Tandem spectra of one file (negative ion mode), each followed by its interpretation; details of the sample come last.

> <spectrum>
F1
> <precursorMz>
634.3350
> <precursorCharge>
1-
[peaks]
112.986 [100%] C2H2NaO4-
281.248 [4%] C18H33O2-
//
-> Best ion formula, uncertain: C28H54NNaO11P-. This ion alone may not settle the call. RT 3.6 min. Energy setting: 30.

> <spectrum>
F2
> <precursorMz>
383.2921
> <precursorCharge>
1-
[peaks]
321.291 [100%] C20H37N2O- (loss of CH2O3)
127.051 [98%] C5H7N2O2-
145.062 [95%] C5H9N2O3-
383.292 [66%] C21H39N2O4- precursor
254.249 [31%] C16H32NO-
365.281 [14%] C21H37N2O3- (loss of H2O)
128.035 [13%] C5H6NO3-
109.040 [9%] C5H5N2O-
339.302 [8%] C20H39N2O2- (loss of CO2)
101.072 [7%] C4H9N2O-
//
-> Likely Gln-C16:0, CCCCCCCCCCCCCCCC(=O)NC(CCC(N)=O)C(=O)O or a close isomer (C21H40N2O4, [M-H]-). Likely class: Carboxylic acids and derivatives. RT 3.6 min. Energy setting: 30.
Ranked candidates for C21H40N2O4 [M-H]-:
  Gln-C16:0, CCCCCCCCCCCCCCCC(=O)NC(CCC(N)=O)C(=O)O 0.86
  something else 0.14

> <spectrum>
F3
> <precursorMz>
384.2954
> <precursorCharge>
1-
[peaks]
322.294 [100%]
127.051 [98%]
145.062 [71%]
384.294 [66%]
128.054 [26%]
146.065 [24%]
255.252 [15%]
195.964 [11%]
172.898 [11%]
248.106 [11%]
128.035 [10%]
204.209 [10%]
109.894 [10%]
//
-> The ion is C21H39N2O4-. What was isolated is the M+1 isotope of that ion. RT 3.6 min. Energy setting: 30.

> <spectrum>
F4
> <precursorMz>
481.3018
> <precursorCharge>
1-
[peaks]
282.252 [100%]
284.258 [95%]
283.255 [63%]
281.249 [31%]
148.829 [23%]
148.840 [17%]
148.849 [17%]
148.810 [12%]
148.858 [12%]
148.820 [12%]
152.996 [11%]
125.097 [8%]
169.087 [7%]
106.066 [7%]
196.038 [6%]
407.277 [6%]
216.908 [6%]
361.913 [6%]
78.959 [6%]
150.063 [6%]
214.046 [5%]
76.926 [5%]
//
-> Formula: undetermined. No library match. RT 3.6 min. Energy setting: 30.

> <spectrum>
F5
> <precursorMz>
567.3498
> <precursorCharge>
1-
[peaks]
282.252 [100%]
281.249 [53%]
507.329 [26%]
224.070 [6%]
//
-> The ion is C27H53NO9P-. What was isolated is the M+1 isotope of that ion. RT 3.6 min. Energy setting: 30.

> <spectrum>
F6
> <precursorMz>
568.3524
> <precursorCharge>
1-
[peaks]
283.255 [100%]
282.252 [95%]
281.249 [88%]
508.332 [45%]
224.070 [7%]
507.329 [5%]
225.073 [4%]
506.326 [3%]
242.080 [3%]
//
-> Best ion formula, uncertain: C27H53NO9P-. What was isolated is the M+2 isotope of that ion. RT 3.6 min. Energy setting: 30.

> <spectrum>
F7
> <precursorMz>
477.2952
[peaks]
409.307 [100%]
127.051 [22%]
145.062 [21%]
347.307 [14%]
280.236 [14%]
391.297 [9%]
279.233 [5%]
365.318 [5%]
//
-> Formula: undetermined. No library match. RT 3.6 min. Energy setting: 30.

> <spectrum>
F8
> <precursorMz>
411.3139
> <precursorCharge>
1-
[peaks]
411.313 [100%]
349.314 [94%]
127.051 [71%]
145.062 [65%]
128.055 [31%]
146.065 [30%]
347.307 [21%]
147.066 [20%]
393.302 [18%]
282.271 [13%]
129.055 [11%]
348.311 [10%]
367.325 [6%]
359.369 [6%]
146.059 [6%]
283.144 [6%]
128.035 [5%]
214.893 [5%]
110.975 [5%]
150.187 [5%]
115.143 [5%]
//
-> Mass differences fit H2O to 393.302, C5H7NO3 to 282.271. Formula: undetermined. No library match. RT 3.6 min. Energy setting: 30.

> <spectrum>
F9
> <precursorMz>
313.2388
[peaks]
313.239 [100%] C18H33O4- precursor
201.113 [52%] C10H17O4-
183.139 [35%] C11H19O2-
295.228 [32%] C18H31O3- (loss of H2O)
255.233 [26%] C16H31O2- (loss of C2H2O2)
129.092 [22%] C7H13O2-
75.009 [20%] C2H3O3-
171.103 [19%] C9H15O3-
277.217 [15%] C18H29O2- (loss of 2 H2O)
195.139 [12%] C12H19O2-
99.081 [11%] C6H11O-
274.281 [10%]
98.910 [8%]
//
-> Likely the lipid FA 18:1;O2 (C18H34O4, [M-H]-). RT 3.6 min. Energy setting: 30.

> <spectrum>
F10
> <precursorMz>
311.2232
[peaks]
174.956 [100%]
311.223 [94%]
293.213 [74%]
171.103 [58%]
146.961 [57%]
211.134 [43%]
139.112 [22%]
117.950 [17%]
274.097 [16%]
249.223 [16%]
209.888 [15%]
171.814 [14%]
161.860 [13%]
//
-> Best ion formula, uncertain: C18H31O4-. RT 3.6 min. Energy setting: 30.

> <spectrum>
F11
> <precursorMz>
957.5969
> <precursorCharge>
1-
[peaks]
281.249 [100%] C18H33O2-
478.295 [36%]
196.038 [5%] C5H11NO5P-
796.377 [3%]
//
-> Best ion formula, uncertain: C46H91N2O14P2-. Likely class: Glycerophospholipids. RT 3.7 min. Energy setting: 30.

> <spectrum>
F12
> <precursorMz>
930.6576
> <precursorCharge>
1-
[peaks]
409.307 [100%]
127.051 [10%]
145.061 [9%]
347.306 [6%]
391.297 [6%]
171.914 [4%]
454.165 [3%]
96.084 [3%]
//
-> Formula: undetermined. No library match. RT 3.7 min. Energy setting: 30.

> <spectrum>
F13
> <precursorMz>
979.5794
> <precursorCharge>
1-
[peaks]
281.249 [100%] C18H33O2-
478.295 [35%]
514.369 [7%]
923.004 [6%]
209.157 [6%]
252.948 [6%]
307.943 [6%] C5H4NNaO11P-
337.656 [6%]
368.168 [5%]
//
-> Best ion formula, uncertain: C46H90N2NaO14P2-. This ion alone may not settle the call. RT 3.7 min. Energy setting: 30.

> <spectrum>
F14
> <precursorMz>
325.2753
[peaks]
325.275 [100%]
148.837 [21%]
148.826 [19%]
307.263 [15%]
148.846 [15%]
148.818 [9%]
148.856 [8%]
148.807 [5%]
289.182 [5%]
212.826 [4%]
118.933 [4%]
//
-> Ion C20H37O3-, likely [M-H]- of C20H38O3; structure open. RT 3.7 min. Energy setting: 30.

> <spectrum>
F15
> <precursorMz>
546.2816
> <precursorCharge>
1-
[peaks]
281.249 [100%] C18H33O2-
478.294 [20%]
196.038 [6%]
410.311 [3%]
//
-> Likely the lipid LPE 18:1 (C23H46NO7P, [M-H+HCOONa]-). This ion alone may not settle the call. RT 3.7 min. Energy setting: 30.

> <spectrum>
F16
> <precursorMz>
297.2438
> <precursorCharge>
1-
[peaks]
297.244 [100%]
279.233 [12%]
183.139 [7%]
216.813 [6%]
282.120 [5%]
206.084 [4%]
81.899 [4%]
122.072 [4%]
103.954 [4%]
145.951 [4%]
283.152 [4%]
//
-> The ion is C18H33O3-. RT 3.7 min. Energy setting: 30.

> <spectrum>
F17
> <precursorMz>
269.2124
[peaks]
269.213 [100%] C16H29O3- precursor
223.207 [59%] C15H27O- (loss of CH2O2)
225.223 [15%] C15H29O- (loss of CO2)
126.905 [13%]
228.978 [7%]
190.134 [7%]
84.104 [7%]
113.051 [6%]
//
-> The ion is C16H29O3-. This scan alone may not settle the call. RT 3.7 min. Energy setting: 30.

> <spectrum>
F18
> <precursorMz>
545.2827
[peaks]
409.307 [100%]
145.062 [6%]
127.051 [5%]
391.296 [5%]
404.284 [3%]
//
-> Formula: undetermined. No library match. RT 3.7 min. Energy setting: 30.

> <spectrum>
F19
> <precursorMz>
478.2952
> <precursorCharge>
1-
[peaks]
281.249 [100%] C18H33O2-
196.038 [7%] C5H11NO5P-
478.295 [3%] C23H45NO7P- precursor
//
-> Tentatively the lipid LPE 18:1 (C23H46NO7P, [M-H]-). RT 3.7 min. Energy setting: 30.

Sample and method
Organism or sample type: Helicoverpa armigera
Mass spectrometer: Thermo Fusion Tribrid Orbitrap
This injection: medium: artificial diet; method: negative mode; material: whole larvae; treatment: artificial diet with rCanPI-7 protease inhibitor; time: mid response (12-24 h); sample source: Mid
Study: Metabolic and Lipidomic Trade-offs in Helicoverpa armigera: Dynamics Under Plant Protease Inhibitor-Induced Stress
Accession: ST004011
